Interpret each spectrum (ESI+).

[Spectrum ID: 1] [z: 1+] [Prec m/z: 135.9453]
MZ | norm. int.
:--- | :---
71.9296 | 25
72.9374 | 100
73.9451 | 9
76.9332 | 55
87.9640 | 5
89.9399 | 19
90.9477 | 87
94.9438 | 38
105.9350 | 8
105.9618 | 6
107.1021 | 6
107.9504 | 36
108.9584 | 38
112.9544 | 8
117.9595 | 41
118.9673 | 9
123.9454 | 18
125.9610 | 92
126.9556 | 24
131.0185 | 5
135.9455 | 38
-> Likely inorganic or metal-containing ion. RT = 227 s

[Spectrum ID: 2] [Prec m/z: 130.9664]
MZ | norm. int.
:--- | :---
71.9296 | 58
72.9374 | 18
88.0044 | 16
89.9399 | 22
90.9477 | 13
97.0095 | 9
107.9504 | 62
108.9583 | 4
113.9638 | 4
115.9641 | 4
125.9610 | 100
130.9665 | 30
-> Likely inorganic or metal-containing ion. RT = 237 s

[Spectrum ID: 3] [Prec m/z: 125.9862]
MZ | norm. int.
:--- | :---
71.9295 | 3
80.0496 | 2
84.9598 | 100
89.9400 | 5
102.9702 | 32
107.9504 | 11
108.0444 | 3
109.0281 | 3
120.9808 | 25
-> Probably not a sample metabolite as such: calcium adduct ion, CaC3H4NO2+. RT = 234 s

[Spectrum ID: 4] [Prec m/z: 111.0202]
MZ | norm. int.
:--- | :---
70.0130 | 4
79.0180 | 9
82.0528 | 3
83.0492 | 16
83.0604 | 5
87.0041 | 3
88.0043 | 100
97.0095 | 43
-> No annotation. RT = 225 s

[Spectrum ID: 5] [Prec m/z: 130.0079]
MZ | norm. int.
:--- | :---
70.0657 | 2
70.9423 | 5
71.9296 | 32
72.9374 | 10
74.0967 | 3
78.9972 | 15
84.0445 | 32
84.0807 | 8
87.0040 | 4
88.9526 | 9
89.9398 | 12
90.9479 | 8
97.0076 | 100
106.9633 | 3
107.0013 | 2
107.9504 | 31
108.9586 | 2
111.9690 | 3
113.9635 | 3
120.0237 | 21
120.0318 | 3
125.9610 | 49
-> Not annotated. RT = 226 s

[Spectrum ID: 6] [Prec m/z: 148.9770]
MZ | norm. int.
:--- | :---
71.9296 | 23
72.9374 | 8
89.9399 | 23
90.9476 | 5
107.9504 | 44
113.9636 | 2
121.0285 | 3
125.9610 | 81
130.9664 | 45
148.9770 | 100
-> Likely inorganic or metal-containing ion. RT = 237 s

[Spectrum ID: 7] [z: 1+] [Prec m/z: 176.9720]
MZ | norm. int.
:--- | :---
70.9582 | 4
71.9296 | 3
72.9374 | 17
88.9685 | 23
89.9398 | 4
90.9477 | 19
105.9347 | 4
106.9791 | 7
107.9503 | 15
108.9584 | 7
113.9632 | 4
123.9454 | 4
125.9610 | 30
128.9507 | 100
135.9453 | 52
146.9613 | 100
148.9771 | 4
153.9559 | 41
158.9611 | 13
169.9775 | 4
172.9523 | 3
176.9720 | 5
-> Likely inorganic or metal-containing ion. RT = 240 s

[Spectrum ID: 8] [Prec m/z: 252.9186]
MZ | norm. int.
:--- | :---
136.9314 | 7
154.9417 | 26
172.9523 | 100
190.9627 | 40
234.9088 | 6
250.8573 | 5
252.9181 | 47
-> Likely inorganic or metal-containing ion. RT = 236 s

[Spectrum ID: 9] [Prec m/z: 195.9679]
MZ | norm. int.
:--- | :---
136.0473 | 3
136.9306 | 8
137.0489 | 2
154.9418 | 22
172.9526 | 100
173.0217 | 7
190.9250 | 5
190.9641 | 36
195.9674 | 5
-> Likely inorganic or metal-containing ion. RT = 230 s

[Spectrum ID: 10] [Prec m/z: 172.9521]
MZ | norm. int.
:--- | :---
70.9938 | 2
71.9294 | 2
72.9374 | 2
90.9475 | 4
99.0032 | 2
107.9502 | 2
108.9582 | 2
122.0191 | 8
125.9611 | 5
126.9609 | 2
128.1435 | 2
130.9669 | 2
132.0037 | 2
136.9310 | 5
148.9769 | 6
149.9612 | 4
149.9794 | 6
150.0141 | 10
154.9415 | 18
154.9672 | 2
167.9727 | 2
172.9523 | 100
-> Likely inorganic or metal-containing ion. RT = 229 s

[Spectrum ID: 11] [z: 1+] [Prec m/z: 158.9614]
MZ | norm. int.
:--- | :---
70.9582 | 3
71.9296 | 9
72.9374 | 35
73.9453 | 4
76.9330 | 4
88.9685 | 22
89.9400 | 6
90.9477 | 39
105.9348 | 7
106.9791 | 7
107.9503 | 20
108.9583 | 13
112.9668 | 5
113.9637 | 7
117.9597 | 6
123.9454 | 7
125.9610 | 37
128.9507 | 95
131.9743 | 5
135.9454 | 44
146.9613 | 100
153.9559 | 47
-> Likely inorganic or metal-containing ion. RT = 240 s

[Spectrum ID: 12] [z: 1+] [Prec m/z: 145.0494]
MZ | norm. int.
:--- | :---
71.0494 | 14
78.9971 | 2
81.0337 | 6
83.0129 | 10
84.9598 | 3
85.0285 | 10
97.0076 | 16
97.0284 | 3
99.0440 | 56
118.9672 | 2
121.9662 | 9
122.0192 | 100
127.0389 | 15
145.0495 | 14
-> The ion is C6H9O4+. Much of the strong signal is not assigned to this ion. RT = 230 s

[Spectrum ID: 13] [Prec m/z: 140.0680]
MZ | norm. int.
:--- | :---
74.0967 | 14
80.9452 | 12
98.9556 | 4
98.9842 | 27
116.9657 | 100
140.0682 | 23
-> Likely inorganic or metal-containing ion. RT = 239 s

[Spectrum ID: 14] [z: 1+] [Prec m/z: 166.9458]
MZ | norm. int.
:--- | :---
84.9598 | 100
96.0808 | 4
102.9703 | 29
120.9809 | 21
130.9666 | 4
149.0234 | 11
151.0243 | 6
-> Likely inorganic or metal-containing ion. RT = 239 s

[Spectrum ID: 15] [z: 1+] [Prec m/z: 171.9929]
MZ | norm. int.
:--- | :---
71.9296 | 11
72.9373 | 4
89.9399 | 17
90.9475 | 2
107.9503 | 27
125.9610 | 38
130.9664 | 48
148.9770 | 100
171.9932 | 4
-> Likely inorganic or metal-containing ion. RT = 242 s

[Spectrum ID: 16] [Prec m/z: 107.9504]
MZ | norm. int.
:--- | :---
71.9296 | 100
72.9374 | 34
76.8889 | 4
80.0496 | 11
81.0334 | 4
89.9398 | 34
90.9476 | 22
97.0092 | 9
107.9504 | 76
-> Likely inorganic or metal-containing ion. RT = 229 s

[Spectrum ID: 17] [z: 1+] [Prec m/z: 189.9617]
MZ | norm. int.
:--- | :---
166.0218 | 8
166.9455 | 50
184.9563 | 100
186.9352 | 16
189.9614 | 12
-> Likely inorganic or metal-containing ion. RT = 227 s

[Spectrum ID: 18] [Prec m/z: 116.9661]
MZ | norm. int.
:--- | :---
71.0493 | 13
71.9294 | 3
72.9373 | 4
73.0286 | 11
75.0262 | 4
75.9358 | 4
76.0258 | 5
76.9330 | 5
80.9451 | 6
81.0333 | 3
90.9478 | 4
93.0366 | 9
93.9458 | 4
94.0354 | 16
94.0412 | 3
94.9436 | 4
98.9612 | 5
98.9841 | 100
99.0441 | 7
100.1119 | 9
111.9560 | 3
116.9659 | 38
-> Unassigned. RT = 232 s

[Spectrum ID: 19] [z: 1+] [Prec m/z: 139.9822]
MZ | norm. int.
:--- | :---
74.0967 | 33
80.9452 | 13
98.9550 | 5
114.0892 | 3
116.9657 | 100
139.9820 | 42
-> Likely inorganic or metal-containing ion. RT = 225 s

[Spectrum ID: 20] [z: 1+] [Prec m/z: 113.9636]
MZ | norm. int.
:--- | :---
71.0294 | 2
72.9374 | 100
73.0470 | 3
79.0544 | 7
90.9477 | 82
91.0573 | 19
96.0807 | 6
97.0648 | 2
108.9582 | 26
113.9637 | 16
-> Probably not a sample metabolite as such: iron adduct ion, FeC2H4NO+. RT = 235 s

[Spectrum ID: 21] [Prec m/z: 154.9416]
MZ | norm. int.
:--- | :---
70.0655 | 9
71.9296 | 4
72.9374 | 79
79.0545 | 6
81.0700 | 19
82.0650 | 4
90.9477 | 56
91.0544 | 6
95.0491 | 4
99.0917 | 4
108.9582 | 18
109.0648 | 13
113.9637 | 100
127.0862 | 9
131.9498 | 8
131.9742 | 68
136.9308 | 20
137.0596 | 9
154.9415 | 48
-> Likely inorganic or metal-containing ion. This scan alone may not settle the call. RT = 229 s

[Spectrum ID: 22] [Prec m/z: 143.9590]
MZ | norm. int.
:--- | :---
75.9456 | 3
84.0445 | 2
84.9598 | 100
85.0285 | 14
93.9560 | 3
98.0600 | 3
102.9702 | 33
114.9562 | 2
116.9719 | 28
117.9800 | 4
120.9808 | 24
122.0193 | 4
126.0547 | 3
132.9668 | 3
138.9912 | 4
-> Likely inorganic or metal-containing ion. This scan alone may not settle the call. RT = 223 s

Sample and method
MS platform: Q Exactive
Method: Q Exactive, Scherzo column
Run type: blank
Dataset: Fungal symbiont annotation validation
